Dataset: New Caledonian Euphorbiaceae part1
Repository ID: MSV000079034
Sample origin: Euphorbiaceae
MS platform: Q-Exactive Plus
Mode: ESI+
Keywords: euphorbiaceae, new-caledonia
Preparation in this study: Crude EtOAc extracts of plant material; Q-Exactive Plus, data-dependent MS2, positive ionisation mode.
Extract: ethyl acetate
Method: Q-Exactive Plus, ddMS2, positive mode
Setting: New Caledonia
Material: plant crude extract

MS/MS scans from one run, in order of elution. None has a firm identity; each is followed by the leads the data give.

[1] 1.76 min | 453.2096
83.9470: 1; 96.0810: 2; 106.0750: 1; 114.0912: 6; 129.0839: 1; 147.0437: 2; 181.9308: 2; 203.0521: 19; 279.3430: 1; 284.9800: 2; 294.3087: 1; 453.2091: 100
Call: Low-mass fragments fit 114.0912 C6H12NO+, 96.0810 C6H10N+. No confident formula. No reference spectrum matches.

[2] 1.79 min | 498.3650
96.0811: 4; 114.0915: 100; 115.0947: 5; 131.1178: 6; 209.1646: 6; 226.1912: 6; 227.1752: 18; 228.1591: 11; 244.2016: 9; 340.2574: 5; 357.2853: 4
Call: Low-mass fragments fit 131.1178 C6H15N2O+, 114.0915 C6H12NO+. No confident formula. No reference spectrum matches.

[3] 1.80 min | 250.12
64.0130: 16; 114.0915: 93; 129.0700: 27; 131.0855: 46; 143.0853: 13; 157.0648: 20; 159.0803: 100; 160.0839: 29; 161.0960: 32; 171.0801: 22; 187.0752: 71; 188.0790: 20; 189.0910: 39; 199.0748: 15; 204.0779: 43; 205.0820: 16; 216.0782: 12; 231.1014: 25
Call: Low-mass fragments fit 143.0853 C11H11+, 131.0855 C10H11+, 129.0700 C10H9+, 114.0915 C6H12NO+. No confident formula. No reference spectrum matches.

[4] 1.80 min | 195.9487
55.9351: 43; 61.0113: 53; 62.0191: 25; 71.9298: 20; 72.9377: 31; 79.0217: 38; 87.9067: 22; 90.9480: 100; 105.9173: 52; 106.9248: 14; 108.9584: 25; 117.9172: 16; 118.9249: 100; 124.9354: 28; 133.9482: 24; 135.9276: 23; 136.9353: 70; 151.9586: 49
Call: Reads as inorganic or metal-containing ion. (p = 0.80)

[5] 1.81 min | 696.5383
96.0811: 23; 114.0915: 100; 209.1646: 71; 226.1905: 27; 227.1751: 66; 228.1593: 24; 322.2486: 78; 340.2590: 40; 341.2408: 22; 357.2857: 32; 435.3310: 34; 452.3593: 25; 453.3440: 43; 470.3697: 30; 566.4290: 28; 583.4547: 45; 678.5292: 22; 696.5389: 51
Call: Low-mass fragments fit 114.0915 C6H12NO+, 96.0811 C6H10N+. No confident formula. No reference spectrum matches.

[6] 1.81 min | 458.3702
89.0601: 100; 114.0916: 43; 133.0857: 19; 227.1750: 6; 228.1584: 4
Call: Low-mass fragments fit 133.0857 C6H13O3+, 114.0916 C6H12NO+, 89.0601 C4H9O2+. No confident formula. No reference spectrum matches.

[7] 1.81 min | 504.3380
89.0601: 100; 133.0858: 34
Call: Low-mass fragments fit 133.0858 C6H13O3+, 89.0601 C4H9O2+. No confident formula. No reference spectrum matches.

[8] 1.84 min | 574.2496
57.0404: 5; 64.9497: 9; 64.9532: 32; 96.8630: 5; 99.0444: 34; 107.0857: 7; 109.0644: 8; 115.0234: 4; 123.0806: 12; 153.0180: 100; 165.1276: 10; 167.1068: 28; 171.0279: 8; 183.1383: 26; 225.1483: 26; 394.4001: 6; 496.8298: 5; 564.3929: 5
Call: Low-mass fragments fit 165.1276 C11H17O+, 123.0806 C8H11O+, 109.0644 C7H9O+, 107.0857 C8H11+, 99.0444 C5H7O2+. No confident formula. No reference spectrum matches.

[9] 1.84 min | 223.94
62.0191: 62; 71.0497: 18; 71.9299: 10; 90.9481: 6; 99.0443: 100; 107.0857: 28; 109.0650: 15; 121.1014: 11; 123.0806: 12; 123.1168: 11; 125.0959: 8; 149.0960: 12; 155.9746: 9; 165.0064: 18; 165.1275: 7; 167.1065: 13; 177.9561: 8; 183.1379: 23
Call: Reads as inorganic or metal-containing ion. This scan alone may not settle the call. (p = 0.78)

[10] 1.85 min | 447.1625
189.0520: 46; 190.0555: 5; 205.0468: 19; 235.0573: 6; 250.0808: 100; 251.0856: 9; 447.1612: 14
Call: No confident formula. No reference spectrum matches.

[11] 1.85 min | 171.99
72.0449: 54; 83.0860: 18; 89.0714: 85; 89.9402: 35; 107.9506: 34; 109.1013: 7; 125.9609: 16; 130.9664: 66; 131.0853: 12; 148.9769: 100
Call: Reads as inorganic or metal-containing ion. (p = 0.80)

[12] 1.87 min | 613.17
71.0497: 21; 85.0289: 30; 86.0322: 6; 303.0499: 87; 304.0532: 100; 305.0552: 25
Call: Low-mass fragments fit 85.0289 C4H5O2+, 71.0497 C4H7O+. No confident formula. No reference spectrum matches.

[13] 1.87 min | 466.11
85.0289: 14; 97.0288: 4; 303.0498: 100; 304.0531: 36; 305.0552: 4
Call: Low-mass fragments fit 85.0289 C4H5O2+. No confident formula. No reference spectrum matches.

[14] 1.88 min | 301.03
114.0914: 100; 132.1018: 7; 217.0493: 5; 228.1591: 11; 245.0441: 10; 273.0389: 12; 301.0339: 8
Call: No confident formula. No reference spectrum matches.

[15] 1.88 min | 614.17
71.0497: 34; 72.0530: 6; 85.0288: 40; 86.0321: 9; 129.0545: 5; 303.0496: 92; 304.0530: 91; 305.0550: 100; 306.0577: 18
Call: Low-mass fragments fit 85.0288 C4H5O2+, 71.0497 C4H7O+. No confident formula. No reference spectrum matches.

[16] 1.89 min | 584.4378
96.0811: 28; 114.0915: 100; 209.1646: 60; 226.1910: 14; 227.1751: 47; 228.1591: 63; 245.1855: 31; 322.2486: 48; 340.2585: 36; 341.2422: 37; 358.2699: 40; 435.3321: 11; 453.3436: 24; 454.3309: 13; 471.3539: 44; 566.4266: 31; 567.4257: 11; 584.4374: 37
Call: Low-mass fragments fit 114.0915 C6H12NO+, 96.0811 C6H10N+. No confident formula. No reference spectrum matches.

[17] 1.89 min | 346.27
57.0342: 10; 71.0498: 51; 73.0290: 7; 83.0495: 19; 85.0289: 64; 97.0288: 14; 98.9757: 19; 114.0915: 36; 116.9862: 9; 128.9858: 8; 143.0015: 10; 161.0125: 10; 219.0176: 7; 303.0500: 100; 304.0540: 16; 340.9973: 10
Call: Low-mass fragments fit 114.0915 C6H12NO+, 97.0288 C5H5O2+, 85.0289 C4H5O2+, 83.0495 C5H7O+, 73.0290 C3H5O2+, 71.0498 C4H7O+. No confident formula. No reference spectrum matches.

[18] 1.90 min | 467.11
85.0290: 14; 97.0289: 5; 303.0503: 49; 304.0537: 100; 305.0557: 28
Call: Best ion formula, uncertain: C21H21O12+. What was isolated is the M+2 isotope of that ion.

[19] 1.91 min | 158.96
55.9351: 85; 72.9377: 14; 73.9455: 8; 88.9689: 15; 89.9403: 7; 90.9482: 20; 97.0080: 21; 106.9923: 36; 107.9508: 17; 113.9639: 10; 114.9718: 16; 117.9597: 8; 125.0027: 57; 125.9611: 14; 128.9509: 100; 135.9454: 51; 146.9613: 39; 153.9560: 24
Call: Reads as inorganic or metal-containing ion. (p = 0.80)

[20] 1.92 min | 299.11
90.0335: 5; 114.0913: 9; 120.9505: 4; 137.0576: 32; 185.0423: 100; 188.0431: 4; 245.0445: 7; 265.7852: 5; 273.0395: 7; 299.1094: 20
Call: Low-mass fragments fit 114.0913 C6H12NO+. No confident formula. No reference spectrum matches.

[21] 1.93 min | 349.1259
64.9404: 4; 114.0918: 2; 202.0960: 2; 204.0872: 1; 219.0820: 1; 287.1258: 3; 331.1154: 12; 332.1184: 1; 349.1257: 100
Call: Low-mass fragments fit 114.0918 C6H12NO+. No confident formula. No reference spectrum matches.

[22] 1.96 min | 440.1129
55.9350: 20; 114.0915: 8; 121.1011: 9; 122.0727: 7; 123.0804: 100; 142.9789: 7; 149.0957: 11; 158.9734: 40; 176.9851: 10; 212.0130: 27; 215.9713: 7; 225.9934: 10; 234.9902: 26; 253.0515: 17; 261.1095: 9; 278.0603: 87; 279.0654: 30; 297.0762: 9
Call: Low-mass fragments fit 123.0804 C8H11O+, 114.0915 C6H12NO+. No confident formula. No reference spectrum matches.

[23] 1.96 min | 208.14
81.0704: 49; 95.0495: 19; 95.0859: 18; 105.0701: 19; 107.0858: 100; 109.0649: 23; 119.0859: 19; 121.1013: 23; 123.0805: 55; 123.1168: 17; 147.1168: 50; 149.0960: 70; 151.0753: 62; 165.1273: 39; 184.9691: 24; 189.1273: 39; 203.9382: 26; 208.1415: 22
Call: No confident formula. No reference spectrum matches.

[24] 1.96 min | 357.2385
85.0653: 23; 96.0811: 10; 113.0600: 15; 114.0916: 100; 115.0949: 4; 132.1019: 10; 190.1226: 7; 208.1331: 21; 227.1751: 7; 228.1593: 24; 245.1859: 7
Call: Low-mass fragments fit 132.1019 C6H14NO2+, 114.0916 C6H12NO+, 113.0600 C6H9O2+, 96.0811 C6H10N+, 85.0653 C5H9O+. No confident formula. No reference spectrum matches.

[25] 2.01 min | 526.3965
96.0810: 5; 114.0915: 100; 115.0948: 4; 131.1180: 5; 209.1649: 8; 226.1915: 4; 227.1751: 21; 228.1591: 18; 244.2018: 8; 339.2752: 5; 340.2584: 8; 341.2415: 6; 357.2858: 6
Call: Low-mass fragments fit 131.1180 C6H15N2O+, 114.0915 C6H12NO+. No confident formula. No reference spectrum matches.
